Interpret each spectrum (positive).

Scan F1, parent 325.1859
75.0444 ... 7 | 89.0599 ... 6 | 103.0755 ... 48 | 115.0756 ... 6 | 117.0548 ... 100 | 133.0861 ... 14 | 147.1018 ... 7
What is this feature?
[M+H]+ of C14H28O8; a weak lead is COCCOCCOCCOCCOCCOCC(=O)OC or something close to it. Confidence 0.50. Elutes at 4.6 min.
Structure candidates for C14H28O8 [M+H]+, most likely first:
  COCCOCCOCCOCCOCCOCC(=O)OC: 16%
  something else: 84%
Assigned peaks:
  147.1018 = C7H15O3+
  117.0548 = C5H9O3+
  115.0756 = C6H11O2+
  103.0755 = C5H11O2+
  89.0599 = C4H9O2+
  75.0444 = C3H7O2+

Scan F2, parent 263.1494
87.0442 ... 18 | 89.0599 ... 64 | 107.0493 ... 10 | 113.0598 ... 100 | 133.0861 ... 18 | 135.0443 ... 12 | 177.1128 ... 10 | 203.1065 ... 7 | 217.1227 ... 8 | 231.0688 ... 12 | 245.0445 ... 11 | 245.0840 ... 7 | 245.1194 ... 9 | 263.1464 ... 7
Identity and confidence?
Likely formula C12H22O6 ([M+H]+, ion C12H23O6+). Confidence 0.84. Elutes at 4.4 min.
Structure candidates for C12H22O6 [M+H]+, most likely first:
  C=C(C)C(=O)OCCOCCOCCOCCO: 7%
  CC=CC(=O)OCCOCCOCCOCCO: 4%
  something else: 89%
Assigned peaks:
  263.1464 = C12H23O6+ precursor
  177.1128 = C8H17O4+ (loss of C4H6O2)
  135.0443 = C8H7O2+
  113.0598 = C6H9O2+
  107.0493 = C7H7O+
  89.0599 = C4H9O2+
  87.0442 = C4H7O2+

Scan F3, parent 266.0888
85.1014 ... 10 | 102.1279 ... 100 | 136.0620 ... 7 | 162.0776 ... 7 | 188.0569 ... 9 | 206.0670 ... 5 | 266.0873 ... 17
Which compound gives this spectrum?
Ion formula C10H12N5O4+; adduct and structure open. This scan alone may not settle the call. Much of the strong signal is not assigned to this ion. Elutes at 2.0 min.

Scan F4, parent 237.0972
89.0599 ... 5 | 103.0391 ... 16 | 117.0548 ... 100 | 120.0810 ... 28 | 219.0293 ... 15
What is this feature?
Ranked ion formulas (unconfirmed): C9H17O7+, score 0.60. If right, neutral C9H16O7, [M+H]+. Under C9H17O7+: main product ions: 117.0548 C5H9O3+, 103.0391 C4H7O3+, 89.0599 C4H9O2+. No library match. Elutes at 2.9 min.

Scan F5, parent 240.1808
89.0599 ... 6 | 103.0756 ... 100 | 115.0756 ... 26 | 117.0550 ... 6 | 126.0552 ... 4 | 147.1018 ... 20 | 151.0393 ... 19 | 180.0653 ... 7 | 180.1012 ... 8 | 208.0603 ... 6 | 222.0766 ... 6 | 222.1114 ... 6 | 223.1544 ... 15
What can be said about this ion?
[M+NH4]+ of C10H22O5, probably Tetraglyme, COCCOCCOCCOCCOC. Confidence 0.87. Elutes at 3.8 min.
Structure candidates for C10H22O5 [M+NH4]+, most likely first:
  Tetraglyme, COCCOCCOCCOCCOC: 87%
  something else: 13%
Assigned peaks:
  223.1544 = C10H23O5+ (loss of NH3)
  147.1018 = C7H15O3+ from *CCOCCOCCOC
  117.0550 = C5H9O3+
  115.0756 = C6H11O2+
  103.0756 = C5H11O2+ from *CCOCCOC
  89.0599 = C4H9O2+ from *COCCOC

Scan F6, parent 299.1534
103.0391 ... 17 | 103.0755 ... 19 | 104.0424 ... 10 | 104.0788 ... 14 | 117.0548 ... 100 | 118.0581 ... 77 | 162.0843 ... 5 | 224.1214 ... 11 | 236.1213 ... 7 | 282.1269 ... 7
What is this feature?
Tentatively COC(=O)COCCOCCOCCOCC(=O)O (C11H20O8, [M+NH4]+). Class: Carboxylic acids and derivatives. What was isolated is the M+1 isotope of that ion. Confidence 0.51. Elutes at 3.4 min.

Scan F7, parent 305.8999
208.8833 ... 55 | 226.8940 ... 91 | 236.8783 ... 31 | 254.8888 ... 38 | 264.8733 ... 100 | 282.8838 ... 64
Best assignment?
Reads as inorganic or metal-containing ion. Confidence 0.80. Elutes at 0.6 min.

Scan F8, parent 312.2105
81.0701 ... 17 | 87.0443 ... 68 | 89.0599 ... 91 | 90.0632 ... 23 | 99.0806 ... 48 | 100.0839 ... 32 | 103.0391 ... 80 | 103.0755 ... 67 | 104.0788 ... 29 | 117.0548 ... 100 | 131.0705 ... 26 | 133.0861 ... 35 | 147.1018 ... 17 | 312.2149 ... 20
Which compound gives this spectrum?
Ion formula probably C14H31O7+. What was isolated is the M+1 isotope of that ion. Confidence 0.69. Elutes at 4.1 min.

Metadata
Source given for the study: environmental samples
Mass spectrometer: Q Exactive
Run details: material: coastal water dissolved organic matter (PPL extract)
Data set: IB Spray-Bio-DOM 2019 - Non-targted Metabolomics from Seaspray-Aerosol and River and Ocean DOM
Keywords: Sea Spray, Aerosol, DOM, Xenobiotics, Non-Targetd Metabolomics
